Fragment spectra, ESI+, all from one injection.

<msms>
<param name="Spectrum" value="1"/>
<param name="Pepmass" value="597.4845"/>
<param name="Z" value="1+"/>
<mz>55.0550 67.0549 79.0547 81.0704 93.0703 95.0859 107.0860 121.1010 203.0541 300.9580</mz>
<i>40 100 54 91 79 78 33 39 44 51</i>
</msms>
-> Ion formula probably C39H65O4+. The spectrum may be mixed. It comes off at 8.3 min. Collision energy 40.
Peak formulas, by exact mass: 55.0550 = C4H7+ | 67.0549 = C5H7+ | 79.0547 = C6H7+ | 81.0704 = C6H9+ | 93.0703 = C7H9+ | 95.0859 = C7H11+ | 107.0860 = C8H11+ | 121.1010 = C9H13+

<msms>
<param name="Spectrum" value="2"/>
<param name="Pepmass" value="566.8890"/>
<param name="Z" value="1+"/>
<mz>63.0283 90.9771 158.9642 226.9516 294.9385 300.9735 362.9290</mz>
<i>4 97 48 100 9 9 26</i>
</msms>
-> Reads as inorganic or metal-containing ion. (p = 0.80) The spectrum may be mixed. It comes off at 8.3 min. Collision energy 40.

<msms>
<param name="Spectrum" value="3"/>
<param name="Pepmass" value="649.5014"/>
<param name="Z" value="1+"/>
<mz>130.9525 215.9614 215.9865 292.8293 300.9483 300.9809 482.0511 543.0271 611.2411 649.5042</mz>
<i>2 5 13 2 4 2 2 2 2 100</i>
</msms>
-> Reads as inorganic or metal-containing ion. (p = 0.65). It comes off at 8.3 min. Collision energy 40.

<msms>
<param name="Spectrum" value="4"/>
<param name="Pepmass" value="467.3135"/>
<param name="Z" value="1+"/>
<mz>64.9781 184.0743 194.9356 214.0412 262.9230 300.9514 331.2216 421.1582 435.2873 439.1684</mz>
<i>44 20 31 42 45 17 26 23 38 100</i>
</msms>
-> Mass differences fit CH4O to 435.2873. No confident formula. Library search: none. The spectrum may be mixed. It comes off at 8.3 min. Collision energy 40.

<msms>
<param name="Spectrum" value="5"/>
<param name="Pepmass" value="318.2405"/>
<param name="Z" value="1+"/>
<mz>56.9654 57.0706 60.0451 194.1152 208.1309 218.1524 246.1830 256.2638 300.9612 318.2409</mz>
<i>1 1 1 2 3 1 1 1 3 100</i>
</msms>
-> Low-mass fragments fit 60.0451 C2H6NO+, 57.0706 C4H9+. No confident formula. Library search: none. It comes off at 8.3 min. Collision energy 40.

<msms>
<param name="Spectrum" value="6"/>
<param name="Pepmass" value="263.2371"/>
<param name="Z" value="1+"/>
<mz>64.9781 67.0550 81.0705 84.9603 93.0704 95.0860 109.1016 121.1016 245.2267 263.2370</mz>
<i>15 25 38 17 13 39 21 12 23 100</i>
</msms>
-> Composition C18H31O+; not identified further. (p = 1.00). It comes off at 8.4 min. Collision energy 40.
Peak formulas, by exact mass: 67.0550 = C5H7+ | 81.0705 = C6H9+ | 93.0704 = C7H9+ | 95.0860 = C7H11+ | 109.1016 = C8H13+ | 121.1016 = C9H13+ | 245.2267 = C18H29+ (H2O lost) | 263.2370 = C18H31O+ (precursor)

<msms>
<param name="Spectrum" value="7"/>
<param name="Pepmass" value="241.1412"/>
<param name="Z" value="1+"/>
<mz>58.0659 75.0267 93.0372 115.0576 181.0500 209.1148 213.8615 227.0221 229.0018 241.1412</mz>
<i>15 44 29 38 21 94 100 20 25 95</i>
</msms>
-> Mass differences fit CH4O to 209.1148. Low-mass fragments fit 58.0659 C3H8N+. No confident formula. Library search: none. The spectrum may be mixed. It comes off at 8.4 min. Collision energy 40.

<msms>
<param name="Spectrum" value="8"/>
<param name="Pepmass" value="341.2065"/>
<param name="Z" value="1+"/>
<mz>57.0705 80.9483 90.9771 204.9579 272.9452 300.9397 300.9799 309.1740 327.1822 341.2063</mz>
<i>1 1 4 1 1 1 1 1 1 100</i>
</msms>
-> Low-mass fragments fit 57.0705 C4H9+. No confident formula. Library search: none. It comes off at 8.4 min. Collision energy 40.

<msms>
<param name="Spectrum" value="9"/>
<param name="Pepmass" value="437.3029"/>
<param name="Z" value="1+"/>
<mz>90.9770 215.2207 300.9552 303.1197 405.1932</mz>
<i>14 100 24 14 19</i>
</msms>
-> Composition C27H42NaO3+; not identified further. Another ion of the same compound would help confirm this. The spectrum may be mixed. It comes off at 8.4 min. Collision energy 40.

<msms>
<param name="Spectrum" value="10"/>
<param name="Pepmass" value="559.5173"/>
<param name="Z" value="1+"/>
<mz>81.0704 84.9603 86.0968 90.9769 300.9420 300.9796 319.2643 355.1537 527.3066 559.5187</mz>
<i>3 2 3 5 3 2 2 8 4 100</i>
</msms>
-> Low-mass fragments fit 86.0968 C5H12N+, 81.0704 C6H9+. No confident formula. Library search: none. The spectrum may be mixed. It comes off at 8.4 min. Collision energy 40.

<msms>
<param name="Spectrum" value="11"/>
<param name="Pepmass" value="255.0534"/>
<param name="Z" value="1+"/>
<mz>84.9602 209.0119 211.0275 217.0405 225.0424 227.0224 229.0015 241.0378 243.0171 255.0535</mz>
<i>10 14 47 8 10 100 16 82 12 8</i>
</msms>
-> Mass differences fit C2H4 to 227.0224. Formula candidates: C8H15O7S+ 0.71; C10H12N2O4P+ 0.13. Under C8H15O7S+: fragments: 241.0378 C7H13O7S+, 227.0224 C6H11O7S+, 225.0424 C7H13O6S+, 211.0275 C6H11O6S+, 209.0119 C6H9O6S+. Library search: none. The spectrum may be mixed. It comes off at 8.5 min. Collision energy 40.

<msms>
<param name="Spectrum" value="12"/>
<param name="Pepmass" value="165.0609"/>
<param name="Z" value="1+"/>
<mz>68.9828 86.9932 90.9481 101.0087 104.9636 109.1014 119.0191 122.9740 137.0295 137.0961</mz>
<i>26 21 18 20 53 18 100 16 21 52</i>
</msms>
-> Likely magnesium adduct ion: MgC4H13O5+. (p = 0.79) The spectrum may be mixed. It comes off at 8.5 min. Collision energy 40.

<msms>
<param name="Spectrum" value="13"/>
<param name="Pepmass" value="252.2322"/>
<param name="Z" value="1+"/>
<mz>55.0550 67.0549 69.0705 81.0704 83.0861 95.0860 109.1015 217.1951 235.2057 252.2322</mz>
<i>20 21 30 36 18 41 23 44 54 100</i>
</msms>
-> Tentatively the lipid FA 16:2 amide (C16H29NO, [M+H]+). (p = 0.54). It comes off at 8.5 min. Collision energy 40.
Peak formulas, by exact mass: 55.0550 = C4H7+ | 67.0549 = C5H7+ | 69.0705 = C5H9+ | 81.0704 = C6H9+ | 83.0861 = C6H11+ | 95.0860 = C7H11+ | 109.1015 = C8H13+ | 217.1951 = C16H25+ (H2O + NH3 lost) | 235.2057 = C16H27O+ (NH3 lost) | 252.2322 = C16H30NO+ (precursor)

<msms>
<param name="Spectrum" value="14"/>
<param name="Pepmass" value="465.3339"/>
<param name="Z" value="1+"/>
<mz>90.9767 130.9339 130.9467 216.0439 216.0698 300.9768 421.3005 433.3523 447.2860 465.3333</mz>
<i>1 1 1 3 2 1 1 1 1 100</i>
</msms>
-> Composition C29H46NaO3+; not identified further. Another ion of the same compound would help confirm this. It comes off at 8.5 min. Collision energy 40.

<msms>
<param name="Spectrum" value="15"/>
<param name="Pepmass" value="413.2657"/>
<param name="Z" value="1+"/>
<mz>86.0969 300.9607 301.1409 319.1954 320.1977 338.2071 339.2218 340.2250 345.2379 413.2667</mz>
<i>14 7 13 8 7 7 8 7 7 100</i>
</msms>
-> Low-mass fragments fit 86.0969 C5H12N+. No confident formula. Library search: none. It comes off at 8.6 min. Collision energy 40.

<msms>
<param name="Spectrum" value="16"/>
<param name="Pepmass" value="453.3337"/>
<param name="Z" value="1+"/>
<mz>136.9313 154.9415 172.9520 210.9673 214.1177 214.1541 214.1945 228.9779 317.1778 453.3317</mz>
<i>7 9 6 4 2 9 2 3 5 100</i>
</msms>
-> No confident formula. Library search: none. It comes off at 8.6 min. Collision energy 40.

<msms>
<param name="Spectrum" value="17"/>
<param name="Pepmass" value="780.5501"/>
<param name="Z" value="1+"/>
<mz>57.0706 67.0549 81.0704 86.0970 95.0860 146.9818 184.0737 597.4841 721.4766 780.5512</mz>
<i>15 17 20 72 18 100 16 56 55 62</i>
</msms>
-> Ion C42H80NNaO8P+, likely [M+Na]+ of C42H80NO8P; structure open. (p = 0.90). It comes off at 8.7 min. Collision energy 40.
Peak formulas, by exact mass: 57.0706 = C4H9+ | 67.0549 = C5H7+ | 81.0704 = C6H9+ | 86.0970 = C5H12N+ | 95.0860 = C7H11+ | 146.9818 = C2H5NaO4P+ | 721.4766 = C39H71NaO8P+ (C3H9N lost) | 780.5512 = C42H80NNaO8P+ (precursor)

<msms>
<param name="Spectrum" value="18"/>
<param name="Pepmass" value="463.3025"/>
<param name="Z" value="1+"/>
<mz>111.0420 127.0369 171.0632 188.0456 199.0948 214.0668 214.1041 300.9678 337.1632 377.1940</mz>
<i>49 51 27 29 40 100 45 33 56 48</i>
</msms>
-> No confident formula. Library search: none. The spectrum may be mixed. It comes off at 8.7 min. Collision energy 40.

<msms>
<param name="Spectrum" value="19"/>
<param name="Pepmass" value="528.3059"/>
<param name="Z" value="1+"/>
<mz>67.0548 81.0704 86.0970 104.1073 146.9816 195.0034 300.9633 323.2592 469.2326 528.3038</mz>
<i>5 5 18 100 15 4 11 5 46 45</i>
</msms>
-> Tentatively the lipid LPC 17:2 (C25H48NO7P, [M+Na]+). (p = 0.50). It comes off at 8.7 min. Collision energy 40.
Peak formulas, by exact mass: 67.0548 = C5H7+ | 81.0704 = C6H9+ | 86.0970 = C5H12N+ | 104.1073 = C5H14NO+ | 146.9816 = C2H5NaO4P+ | 195.0034 = C3H9NaO6P+ | 323.2592 = C20H35O3+ | 469.2326 = C22H39NaO7P+ (C3H9N lost) | 528.3038 = C25H48NNaO7P+ (precursor)

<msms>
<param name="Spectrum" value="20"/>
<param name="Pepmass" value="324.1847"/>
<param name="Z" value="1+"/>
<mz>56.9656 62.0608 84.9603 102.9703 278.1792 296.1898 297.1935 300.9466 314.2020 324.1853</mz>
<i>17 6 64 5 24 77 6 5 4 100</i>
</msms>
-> Mass differences fit CO to 296.1898, CH2O2 to 278.1792. Low-mass fragments fit 62.0608 C2H8NO+. No confident formula. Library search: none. It comes off at 8.8 min. Collision energy 40.

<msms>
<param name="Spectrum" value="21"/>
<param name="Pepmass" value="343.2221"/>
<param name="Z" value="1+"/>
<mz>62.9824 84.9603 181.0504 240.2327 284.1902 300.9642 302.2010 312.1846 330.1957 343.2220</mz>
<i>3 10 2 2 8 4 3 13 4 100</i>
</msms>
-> No confident formula. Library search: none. It comes off at 8.8 min. Collision energy 40.

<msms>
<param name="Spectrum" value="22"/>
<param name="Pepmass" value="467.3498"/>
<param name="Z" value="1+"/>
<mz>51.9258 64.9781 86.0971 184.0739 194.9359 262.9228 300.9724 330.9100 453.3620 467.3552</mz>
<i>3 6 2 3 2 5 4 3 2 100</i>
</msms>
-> Low-mass fragments fit 86.0971 C5H12N+. No confident formula. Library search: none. It comes off at 8.9 min. Collision energy 40.

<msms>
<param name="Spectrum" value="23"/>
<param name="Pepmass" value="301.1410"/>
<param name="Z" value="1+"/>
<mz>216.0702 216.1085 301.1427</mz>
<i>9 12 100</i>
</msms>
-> Composition C16H22NaO4+; not identified further. A better scan would help confirm this. The spectrum may be mixed. It comes off at 8.9 min. Collision energy 40.

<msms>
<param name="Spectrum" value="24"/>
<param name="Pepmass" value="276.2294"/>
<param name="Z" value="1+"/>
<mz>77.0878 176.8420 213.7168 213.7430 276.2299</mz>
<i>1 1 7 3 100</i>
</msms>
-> Composition C16H31NNaO+; not identified further. Another ion of the same compound would help confirm this. It comes off at 8.9 min. Collision energy 40.

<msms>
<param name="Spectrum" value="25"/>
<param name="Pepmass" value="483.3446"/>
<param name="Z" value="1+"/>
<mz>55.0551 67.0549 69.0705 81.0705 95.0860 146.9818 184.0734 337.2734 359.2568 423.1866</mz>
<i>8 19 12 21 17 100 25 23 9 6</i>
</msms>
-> Low-mass fragments fit 95.0860 C7H11+, 81.0705 C6H9+, 69.0705 C5H9+, 67.0549 C5H7+, 55.0551 C4H7+. No confident formula. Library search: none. The spectrum may be mixed. It comes off at 8.9 min. Collision energy 40.

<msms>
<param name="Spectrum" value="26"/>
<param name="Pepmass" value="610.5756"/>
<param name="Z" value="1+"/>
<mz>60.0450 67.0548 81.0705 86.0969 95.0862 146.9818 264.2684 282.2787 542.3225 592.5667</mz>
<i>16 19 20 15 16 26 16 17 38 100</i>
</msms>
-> Likely the lipid Cer 38:1;O3 (C38H75NO4, [M+H]+). (p = 0.87) The spectrum may be mixed. It comes off at 8.9 min. Collision energy 40.
Peak formulas, by exact mass: 60.0450 = C2H6NO+ | 67.0548 = C5H7+ | 81.0705 = C6H9+ | 86.0969 = C5H12N+ | 95.0862 = C7H11+ | 264.2684 = C18H34N+ | 282.2787 = C18H36NO+ | 592.5667 = C38H74NO3+ (H2O lost)

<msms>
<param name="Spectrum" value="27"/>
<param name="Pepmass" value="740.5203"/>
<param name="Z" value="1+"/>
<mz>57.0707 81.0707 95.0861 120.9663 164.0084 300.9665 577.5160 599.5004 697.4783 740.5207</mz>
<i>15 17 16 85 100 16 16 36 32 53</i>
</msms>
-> Ion C39H76NNaO8P+, likely [M+Na]+ of C39H76NO8P; structure open. (p = 0.87). It comes off at 8.9 min. Collision energy 40.
Peak formulas, by exact mass: 57.0707 = C4H9+ | 81.0707 = C6H9+ | 95.0861 = C7H11+ | 164.0084 = C2H8NNaO4P+ | 577.5160 = C35H70NaO4+ | 599.5004 = C37H68NaO4+ | 697.4783 = C37H71NaO8P+ (C2H5N lost) | 740.5207 = C39H76NNaO8P+ (precursor)

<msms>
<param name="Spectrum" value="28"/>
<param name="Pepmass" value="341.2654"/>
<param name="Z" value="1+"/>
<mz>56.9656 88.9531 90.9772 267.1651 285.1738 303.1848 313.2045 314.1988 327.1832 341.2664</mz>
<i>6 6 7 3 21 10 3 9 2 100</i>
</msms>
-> No confident formula. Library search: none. It comes off at 8.9 min. Collision energy 40.

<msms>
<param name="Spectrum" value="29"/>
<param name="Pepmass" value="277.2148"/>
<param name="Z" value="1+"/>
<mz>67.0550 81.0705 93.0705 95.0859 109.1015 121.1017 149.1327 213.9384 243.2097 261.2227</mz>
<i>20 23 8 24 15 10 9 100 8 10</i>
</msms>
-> Composition C18H29O2+; not identified further. A better scan would help confirm this. The spectrum may be mixed. It comes off at 8.9 min. Collision energy 40.

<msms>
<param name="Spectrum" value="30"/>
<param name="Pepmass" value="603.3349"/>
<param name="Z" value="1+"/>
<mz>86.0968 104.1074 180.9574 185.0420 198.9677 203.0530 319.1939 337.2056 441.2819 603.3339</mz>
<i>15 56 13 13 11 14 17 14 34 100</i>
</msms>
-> Mass differences fit C6H10O5 to 441.2819. Low-mass fragments fit 104.1074 C5H14NO+, 86.0968 C5H12N+. No confident formula. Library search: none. It comes off at 9.0 min. Collision energy 40.

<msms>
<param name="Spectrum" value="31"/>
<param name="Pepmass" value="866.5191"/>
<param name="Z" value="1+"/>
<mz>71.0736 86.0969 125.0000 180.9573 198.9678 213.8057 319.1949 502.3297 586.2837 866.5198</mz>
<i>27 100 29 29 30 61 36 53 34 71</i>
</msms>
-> Low-mass fragments fit 86.0969 C5H12N+. No confident formula. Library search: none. It comes off at 9.0 min. Collision energy 40.

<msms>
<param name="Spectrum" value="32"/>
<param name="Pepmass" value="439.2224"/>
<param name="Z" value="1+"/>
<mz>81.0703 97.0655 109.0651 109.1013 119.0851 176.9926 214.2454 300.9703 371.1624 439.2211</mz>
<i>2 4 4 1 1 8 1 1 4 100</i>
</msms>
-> Ion formula probably C21H37NaO6P+. Another ion of the same compound would help confirm this. (p = 0.81) The spectrum may be mixed. It comes off at 9.0 min. Collision energy 40.
Peak formulas, by exact mass: 81.0703 = C6H9+ | 97.0655 = C6H9O+ | 109.0651 = C7H9O+ | 109.1013 = C8H13+ | 119.0851 = C9H11+ | 176.9926 = C3H7NaO5P+ | 439.2211 = C21H37NaO6P+ (precursor)

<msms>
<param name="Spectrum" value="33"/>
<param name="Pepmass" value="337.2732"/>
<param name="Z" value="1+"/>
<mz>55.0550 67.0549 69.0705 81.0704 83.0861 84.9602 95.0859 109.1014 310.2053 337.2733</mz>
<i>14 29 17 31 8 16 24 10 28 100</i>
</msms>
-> Tentatively the lipid MG 18:2 (C21H38O4, [M+H-H2O]+). (p = 0.68). It comes off at 9.0 min. Collision energy 40.
Peak formulas, by exact mass: 55.0550 = C4H7+ | 67.0549 = C5H7+ | 69.0705 = C5H9+ | 81.0704 = C6H9+ | 83.0861 = C6H11+ | 95.0859 = C7H11+ | 109.1014 = C8H13+ | 337.2733 = C21H37O3+ (precursor)

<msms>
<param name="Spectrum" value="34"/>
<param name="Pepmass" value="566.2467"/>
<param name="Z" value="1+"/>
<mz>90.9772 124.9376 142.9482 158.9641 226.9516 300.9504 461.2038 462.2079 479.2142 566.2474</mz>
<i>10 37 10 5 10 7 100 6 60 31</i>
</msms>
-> Ion formula probably C28H35F3N3O6+. The call may need more than this one scan. (p = 0.73). It comes off at 9.0 min. Collision energy 40.
Peak formulas, by exact mass: 479.2142 = C28H29F2N2O3+ (H6FNO3 lost) | 566.2474 = C28H35F3N3O6+ (precursor)

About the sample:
Organism or sample type: Triticum aestivum
Mass spectrometer: Thermo Q Exactive HF-X Orbitrap
Run details: extract: 80% methanol; strain: Zhengmai 7698; method: positive polarity, C18; material: grain; sample source: wheat grains; cultivar: ZM7698
Dataset: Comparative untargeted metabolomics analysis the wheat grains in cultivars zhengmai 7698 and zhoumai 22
